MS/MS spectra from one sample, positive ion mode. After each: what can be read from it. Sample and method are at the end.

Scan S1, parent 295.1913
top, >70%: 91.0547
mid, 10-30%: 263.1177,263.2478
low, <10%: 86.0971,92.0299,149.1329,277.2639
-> Fragments with one fitting formula: 91.0547 C7H7+. Possible markers: 91.0547 (benzyl or tropylium). Candidate ion formulas, none certain: C18H23N4+, score 0.39; C17H27O4+, score 0.13. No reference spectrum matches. Elutes at 13.6 min.

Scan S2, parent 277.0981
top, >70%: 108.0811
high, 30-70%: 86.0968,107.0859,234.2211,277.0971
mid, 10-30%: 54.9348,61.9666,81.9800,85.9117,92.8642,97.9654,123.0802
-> Fragments with one fitting formula: 108.0811 C7H10N+, 107.0859 C8H11+, 86.0968 C5H12N+. Possible markers: 86.0968 (leucine or isoleucine immonium). No confident formula. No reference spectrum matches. Elutes at 13.6 min.

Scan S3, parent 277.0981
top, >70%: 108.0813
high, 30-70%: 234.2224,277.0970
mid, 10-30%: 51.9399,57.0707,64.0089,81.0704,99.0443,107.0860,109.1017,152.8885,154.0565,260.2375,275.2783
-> Fragments with one fitting formula: 109.1017 C8H13+, 108.0813 C7H10N+, 107.0860 C8H11+, 99.0443 C5H7O2+, 81.0704 C6H9+. No confident formula. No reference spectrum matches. Elutes at 13.6 min.

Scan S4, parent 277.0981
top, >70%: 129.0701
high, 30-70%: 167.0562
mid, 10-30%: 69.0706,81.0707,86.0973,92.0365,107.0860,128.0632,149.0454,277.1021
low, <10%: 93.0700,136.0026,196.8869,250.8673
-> Fragments with one fitting formula: 129.0701 C10H9+, 107.0860 C8H11+, 93.0700 C7H9+, 86.0973 C5H12N+, 81.0707 C6H9+, 69.0706 C5H9+. No confident formula. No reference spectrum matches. Elutes at 13.6 min.

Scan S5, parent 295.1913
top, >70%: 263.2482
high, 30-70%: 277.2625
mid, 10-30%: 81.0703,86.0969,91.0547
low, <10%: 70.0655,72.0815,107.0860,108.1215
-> Fragments with one fitting formula: 107.0860 C8H11+, 91.0547 C7H7+, 86.0969 C5H12N+, 81.0703 C6H9+, 72.0815 C4H10N+, 70.0655 C4H8N+. Possible markers: 91.0547 (benzyl or tropylium). No confident formula. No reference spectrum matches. Elutes at 13.7 min.

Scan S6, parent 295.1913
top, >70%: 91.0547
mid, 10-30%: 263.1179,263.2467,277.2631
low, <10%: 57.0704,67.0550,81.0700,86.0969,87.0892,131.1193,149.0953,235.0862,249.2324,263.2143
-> Fragments with one fitting formula: 91.0547 C7H7+. Possible markers: 91.0547 (benzyl or tropylium). Candidate ion formulas, none certain: C18H23N4+, score 0.44; C17H27O4+, score 0.12. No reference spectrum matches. Elutes at 13.6 min.

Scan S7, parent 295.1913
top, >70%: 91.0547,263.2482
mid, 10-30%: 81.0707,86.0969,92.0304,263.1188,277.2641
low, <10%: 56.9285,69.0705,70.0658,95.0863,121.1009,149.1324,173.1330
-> Fragments with one fitting formula: 173.1330 C13H17+, 149.1324 C11H17+, 121.1009 C9H13+, 95.0863 C7H11+, 91.0547 C7H7+, 86.0969 C5H12N+, 81.0707 C6H9+, 70.0658 C4H8N+, 69.0705 C5H9+. Possible markers: 91.0547 (benzyl or tropylium), 86.0969 (leucine or isoleucine immonium). No confident formula. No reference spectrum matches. Elutes at 13.6 min.

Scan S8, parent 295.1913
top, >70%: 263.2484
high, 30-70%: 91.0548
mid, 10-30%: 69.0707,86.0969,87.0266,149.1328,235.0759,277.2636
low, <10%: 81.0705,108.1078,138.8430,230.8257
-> Losses from the precursor: C6H10O4 to 149.1328. Fragments with one fitting formula: 149.1328 C11H17+, 91.0548 C7H7+, 86.0969 C5H12N+, 81.0705 C6H9+, 69.0707 C5H9+. Possible markers: 91.0548 (benzyl or tropylium). No confident formula. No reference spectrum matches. Elutes at 13.7 min.

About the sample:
Source: Caenorhabditis elegans
Acquired on: Q Exactive HF
This injection: material: spent medium (exo-metabolome); genotype: wild type (N2); method: MS2 acquisition: prm
Study: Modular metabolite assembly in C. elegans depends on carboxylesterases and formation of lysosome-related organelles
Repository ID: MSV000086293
